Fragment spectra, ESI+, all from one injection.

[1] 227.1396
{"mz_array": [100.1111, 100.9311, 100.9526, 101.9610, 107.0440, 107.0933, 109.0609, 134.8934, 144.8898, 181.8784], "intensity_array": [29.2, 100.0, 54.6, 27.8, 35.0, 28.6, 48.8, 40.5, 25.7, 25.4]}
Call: Fragments with one fitting formula: 100.1111 C6H14N+. No formula scored well. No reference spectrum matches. Observed at 7.6 min.

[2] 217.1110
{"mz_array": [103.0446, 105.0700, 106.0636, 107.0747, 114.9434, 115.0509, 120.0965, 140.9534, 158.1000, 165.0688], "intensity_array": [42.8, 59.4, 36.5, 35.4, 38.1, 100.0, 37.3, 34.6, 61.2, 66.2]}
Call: No formula scored well. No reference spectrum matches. Observed at 7.8 min.

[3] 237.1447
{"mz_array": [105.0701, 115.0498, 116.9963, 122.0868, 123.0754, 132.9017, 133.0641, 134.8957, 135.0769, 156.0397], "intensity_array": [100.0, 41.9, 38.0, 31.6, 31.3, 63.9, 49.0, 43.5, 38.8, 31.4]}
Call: No formula scored well. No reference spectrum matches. Observed at 8.5 min.

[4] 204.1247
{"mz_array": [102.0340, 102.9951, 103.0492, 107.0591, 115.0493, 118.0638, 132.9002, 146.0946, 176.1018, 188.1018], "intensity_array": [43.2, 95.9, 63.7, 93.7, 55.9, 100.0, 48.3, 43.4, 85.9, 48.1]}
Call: No formula scored well. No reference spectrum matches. Observed at 7.9 min.

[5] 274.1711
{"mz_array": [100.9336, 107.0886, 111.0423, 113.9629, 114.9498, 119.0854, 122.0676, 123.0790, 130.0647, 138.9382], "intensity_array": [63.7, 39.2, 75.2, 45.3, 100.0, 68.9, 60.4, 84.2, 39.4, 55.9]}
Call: No formula scored well. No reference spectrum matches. Observed at 8.3 min.

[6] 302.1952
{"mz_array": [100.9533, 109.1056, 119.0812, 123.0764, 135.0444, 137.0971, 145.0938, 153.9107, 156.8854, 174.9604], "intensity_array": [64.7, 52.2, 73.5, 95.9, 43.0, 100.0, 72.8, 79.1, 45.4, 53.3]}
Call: Ion formula probably C15H28NO5+. The call may need more than this one scan. Much of the strong signal is not assigned to this ion. Observed at 10.0 min.

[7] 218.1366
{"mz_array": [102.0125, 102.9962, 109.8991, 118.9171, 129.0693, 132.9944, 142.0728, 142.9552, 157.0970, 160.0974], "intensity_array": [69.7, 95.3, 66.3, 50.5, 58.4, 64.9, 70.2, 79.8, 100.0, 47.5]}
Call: No formula scored well. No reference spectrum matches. Observed at 9.2 min.

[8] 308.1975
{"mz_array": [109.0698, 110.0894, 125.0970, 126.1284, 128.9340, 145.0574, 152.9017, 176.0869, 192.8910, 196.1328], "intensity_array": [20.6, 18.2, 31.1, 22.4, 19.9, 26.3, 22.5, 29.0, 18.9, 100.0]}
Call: Ion formula probably C16H26N3O3+. Much of the strong signal is not assigned to this ion. Observed at 9.8 min.

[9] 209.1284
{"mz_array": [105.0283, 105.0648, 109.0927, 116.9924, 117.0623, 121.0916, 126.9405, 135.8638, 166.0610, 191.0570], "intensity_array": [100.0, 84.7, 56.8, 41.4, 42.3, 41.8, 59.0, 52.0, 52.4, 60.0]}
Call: Fragments with one fitting formula: 105.0648 C3H9N2O2+. No formula scored well. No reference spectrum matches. Observed at 8.8 min.

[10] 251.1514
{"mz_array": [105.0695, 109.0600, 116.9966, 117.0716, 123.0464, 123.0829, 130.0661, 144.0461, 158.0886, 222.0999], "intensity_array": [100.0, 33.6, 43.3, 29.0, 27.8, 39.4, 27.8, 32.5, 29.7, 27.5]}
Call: Fragments with one fitting formula: 130.0661 C9H8N+, 105.0695 C8H9+. Commonly read as 130.0661 (indole methylene), though other structures fit. No formula scored well. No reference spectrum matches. Observed at 8.0 min.

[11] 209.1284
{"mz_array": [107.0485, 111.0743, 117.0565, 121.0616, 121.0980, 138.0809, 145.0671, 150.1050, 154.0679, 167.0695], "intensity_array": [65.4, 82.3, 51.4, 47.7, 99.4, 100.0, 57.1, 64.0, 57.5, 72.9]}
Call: Ion formula probably C11H17N2O2+. Much of the strong signal is not assigned to this ion. Observed at 7.7 min.

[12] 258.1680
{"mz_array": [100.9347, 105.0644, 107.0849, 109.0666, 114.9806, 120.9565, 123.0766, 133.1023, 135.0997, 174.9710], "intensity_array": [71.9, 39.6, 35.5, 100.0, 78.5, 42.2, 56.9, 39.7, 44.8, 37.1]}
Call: No formula scored well. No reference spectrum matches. Observed at 8.5 min.

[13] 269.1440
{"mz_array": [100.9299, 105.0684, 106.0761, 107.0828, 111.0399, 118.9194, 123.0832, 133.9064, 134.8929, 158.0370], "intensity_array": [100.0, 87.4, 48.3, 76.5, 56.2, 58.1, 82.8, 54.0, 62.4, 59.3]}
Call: No formula scored well. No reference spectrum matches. Observed at 7.6 min.

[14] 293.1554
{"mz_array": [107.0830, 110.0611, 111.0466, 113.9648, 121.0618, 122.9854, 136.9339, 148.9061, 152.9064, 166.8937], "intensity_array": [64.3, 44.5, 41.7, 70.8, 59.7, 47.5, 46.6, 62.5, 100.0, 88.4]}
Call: No formula scored well. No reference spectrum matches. Observed at 8.2 min.

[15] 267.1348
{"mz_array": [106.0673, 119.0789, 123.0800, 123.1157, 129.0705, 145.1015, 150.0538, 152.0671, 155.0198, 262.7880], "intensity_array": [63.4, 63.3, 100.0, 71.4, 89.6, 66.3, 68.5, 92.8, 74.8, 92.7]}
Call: Fragments with one fitting formula: 145.1015 C11H13+, 129.0705 C10H9+. No formula scored well. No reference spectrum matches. Observed at 8.0 min.

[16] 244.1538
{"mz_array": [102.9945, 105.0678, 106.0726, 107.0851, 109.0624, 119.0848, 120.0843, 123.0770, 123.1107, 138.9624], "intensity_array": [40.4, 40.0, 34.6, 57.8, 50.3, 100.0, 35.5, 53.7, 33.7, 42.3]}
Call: Ion formula probably C12H22NO4+. Much of the strong signal is not assigned to this ion. Observed at 8.4 min.

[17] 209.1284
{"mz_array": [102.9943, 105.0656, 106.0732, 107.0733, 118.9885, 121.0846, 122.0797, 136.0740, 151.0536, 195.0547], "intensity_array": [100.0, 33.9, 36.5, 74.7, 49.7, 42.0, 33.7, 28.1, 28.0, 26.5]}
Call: Ion formula probably C11H17N2O2+. Much of the strong signal is not assigned to this ion. Observed at 9.9 min.

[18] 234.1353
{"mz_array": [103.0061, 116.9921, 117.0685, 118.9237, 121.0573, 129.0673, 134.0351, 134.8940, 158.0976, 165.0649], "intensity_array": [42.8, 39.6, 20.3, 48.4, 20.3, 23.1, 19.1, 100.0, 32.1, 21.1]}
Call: No formula scored well. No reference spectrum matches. Observed at 8.8 min.

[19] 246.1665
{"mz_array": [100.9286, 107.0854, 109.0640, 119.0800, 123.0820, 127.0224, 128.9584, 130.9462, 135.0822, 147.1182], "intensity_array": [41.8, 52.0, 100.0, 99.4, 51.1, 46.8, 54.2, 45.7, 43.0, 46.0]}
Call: No formula scored well. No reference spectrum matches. Observed at 8.4 min.

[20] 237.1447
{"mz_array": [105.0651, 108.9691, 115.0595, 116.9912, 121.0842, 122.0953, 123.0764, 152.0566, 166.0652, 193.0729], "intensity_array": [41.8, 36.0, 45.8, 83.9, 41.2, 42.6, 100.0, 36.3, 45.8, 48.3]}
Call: Fragments with one fitting formula: 105.0651 C3H9N2O2+. No formula scored well. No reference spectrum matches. Observed at 7.6 min.

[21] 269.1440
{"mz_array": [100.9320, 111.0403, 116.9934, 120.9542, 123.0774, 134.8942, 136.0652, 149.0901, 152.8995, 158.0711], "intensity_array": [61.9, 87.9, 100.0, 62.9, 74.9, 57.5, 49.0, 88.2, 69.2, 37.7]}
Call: No formula scored well. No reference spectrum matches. Observed at 9.3 min.

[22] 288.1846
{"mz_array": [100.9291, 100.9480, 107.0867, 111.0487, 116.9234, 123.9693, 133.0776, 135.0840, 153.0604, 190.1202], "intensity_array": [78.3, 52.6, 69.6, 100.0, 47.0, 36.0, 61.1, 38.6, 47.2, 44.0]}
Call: Fragments with one fitting formula: 107.0867 C8H11+. No formula scored well. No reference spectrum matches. Observed at 10.0 min.

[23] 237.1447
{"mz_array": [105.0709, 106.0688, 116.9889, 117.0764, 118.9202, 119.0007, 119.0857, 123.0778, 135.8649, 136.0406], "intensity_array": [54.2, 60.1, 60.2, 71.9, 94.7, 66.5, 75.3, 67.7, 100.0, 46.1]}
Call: Fragments with one fitting formula: 105.0709 C8H9+. No formula scored well. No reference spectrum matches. Observed at 9.6 min.

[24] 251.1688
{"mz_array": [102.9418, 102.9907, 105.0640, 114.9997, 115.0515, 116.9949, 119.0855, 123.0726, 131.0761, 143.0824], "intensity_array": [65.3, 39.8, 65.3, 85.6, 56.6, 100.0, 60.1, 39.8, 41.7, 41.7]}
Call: No formula scored well. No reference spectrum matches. Observed at 8.8 min.

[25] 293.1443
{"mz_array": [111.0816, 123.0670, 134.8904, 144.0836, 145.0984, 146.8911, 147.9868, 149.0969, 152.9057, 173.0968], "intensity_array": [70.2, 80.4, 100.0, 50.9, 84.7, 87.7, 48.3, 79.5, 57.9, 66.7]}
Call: Fragments with one fitting formula: 149.0969 C10H13O+, 111.0816 C7H11O+. No formula scored well. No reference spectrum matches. Observed at 9.7 min.

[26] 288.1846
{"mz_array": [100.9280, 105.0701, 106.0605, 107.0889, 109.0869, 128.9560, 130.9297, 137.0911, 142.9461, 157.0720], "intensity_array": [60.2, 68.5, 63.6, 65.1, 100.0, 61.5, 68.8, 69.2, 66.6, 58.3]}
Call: No formula scored well. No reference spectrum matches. Observed at 8.5 min.

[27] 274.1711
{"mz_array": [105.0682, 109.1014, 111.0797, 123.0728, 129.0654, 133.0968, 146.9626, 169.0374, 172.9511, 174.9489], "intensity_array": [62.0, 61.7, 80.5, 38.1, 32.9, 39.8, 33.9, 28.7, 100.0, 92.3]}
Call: No formula scored well. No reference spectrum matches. Observed at 7.8 min.

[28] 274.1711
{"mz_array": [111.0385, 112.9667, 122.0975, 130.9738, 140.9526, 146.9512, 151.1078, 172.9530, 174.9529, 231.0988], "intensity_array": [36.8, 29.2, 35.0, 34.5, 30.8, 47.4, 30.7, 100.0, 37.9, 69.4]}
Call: Fragments with one fitting formula: 122.0975 C8H12N+. No formula scored well. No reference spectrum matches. Observed at 9.2 min.

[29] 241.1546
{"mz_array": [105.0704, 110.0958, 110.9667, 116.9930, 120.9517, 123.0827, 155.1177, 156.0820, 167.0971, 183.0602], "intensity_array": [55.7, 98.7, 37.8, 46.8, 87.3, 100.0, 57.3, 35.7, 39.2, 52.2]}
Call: Ion formula probably C12H21N2O3+. Much of the strong signal is not assigned to this ion. Observed at 9.1 min.

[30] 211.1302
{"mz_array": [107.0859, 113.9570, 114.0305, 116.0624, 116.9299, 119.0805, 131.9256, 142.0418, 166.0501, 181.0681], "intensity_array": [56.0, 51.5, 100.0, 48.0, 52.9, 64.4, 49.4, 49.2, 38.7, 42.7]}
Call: No formula scored well. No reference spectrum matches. Observed at 8.6 min.

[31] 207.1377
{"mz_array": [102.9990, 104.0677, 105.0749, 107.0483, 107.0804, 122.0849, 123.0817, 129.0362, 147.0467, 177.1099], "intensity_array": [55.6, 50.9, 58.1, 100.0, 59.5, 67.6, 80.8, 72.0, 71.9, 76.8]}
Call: Likely formula C13H18O2 ([M+H]+, ion C13H19O2+). Much of the strong signal is not assigned to this ion. Observed at 9.5 min.

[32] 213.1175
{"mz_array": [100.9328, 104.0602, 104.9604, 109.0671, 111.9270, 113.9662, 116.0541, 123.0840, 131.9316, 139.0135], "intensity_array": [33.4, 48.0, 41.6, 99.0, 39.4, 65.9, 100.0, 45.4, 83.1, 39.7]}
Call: No formula scored well. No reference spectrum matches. Observed at 7.8 min.

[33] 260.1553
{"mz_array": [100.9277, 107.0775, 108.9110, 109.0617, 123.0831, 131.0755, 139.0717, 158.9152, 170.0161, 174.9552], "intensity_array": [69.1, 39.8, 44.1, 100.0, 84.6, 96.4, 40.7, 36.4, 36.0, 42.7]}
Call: No formula scored well. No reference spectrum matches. Observed at 8.7 min.

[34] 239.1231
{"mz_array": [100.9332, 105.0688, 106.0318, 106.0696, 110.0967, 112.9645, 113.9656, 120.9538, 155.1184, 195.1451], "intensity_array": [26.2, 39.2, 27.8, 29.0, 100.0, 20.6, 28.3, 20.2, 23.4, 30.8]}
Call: Fragments with one fitting formula: 110.0967 C7H12N+. No formula scored well. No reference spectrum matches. Observed at 8.2 min.

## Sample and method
Listed for the study as a whole: rat, mouse
Acquired on: 6530 QTOF/MS
Preparation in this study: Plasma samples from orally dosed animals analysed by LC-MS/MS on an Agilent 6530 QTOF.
Material: plasma
Time: 4 h
Dataset: sildenafil oral dosing in vivo data at rat, mouse
Tags: sildenafil, in vivo, oral dosing, rat, mouse
